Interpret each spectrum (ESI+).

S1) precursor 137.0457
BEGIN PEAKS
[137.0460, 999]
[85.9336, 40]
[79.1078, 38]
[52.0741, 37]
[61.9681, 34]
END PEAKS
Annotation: Best ion formula, uncertain: C5H5N4O+. Retention time: 7.7 min. Collision energy 40.

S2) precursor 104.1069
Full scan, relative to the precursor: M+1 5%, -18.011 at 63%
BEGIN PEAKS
[104.1070, 999] [precursor]
[60.0811, 159] [C3H10N+]
[58.0653, 24] [C3H8N+]
[87.0443, 18]
END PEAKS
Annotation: Tentatively Choline, C[N+](C)(C)CCO (C5H14NO, [M]+). Likely class: Organonitrogen compounds. Retention time: 7.7 min. Collision energy 40.
Candidates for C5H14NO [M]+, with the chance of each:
  Choline, C[N+](C)(C)CCO (0.62)
  something else (0.38)

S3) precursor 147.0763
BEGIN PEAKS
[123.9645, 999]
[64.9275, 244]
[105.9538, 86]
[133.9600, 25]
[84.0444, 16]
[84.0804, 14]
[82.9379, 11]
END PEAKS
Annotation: Composition C5H11N2O3+; not identified further. Much of the strong signal is not assigned to this ion. The spectrum may be mixed. Retention time: 7.8 min. Collision energy 40.

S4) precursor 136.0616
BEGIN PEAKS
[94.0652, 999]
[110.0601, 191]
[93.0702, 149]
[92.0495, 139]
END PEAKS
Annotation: Best ion formula, uncertain: C5H6N5+. A better scan would help confirm this. Much of the strong signal is not assigned to this ion. Retention time: 7.8 min. Collision energy 40.

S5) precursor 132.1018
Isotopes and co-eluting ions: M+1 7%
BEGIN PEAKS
[86.0965, 999] [C5H12N+]
[69.0700, 97] [C5H9+]
[132.1020, 16] [precursor]
END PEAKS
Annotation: Tentatively Isoleucine, CCC(C)C(N)C(=O)O or a related isomer (C6H13NO2, [M+H]+). Likely class: Carboxylic acids and derivatives. Retention time: 7.8 min. Collision energy 40.
Candidates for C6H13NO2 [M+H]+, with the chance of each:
  Isoleucine, CCC(C)C(N)C(=O)O (0.32)
  Leucine, CC(C)CC(N)C(=O)O (0.09)
  Norleucine, CCCCC(N)C(=O)O (0.03)
  something else (0.56)

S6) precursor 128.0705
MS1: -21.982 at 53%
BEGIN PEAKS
[84.0808, 999] [C5H10N+]
[84.0445, 724] [C4H6NO+]
[70.0652, 54] [C4H8N+]
[112.0757, 44]
[56.0499, 41] [C3H6N+]
[102.0911, 19]
[85.0398, 18]
[57.0701, 17]
[55.9327, 14]
[51.9773, 14]
END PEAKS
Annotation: Best ion formula, uncertain: C6H10NO2+. Retention time: 7.9 min. Collision energy 40.

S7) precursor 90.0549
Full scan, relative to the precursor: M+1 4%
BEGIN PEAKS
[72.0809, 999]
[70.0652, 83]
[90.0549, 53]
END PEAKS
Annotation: Composition C3H8NO2+; not identified further. Much of the strong signal is not assigned to this ion. Retention time: 7.9 min. Collision energy 40.

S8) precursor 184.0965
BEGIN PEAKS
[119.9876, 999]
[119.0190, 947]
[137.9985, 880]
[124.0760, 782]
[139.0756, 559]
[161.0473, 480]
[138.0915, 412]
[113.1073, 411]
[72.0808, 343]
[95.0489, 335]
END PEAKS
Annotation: Best ion formula, uncertain: C9H14NO3+. Much of the strong signal is not assigned to this ion. The spectrum may be mixed. Retention time: 7.9 min. Collision energy 40.

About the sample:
Source: Mus musculus
Acquired on: Thermo Q Exactive Plus Orbitrap
Study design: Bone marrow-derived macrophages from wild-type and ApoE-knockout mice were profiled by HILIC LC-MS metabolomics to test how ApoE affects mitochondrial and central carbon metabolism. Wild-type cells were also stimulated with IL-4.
Sample: treatment: untreated; genotype: wild type; material: bone marrow-derived macrophages; chromatography: HILIC; XBridge Amide (100 x 4.6mm, 3.5um)
Study: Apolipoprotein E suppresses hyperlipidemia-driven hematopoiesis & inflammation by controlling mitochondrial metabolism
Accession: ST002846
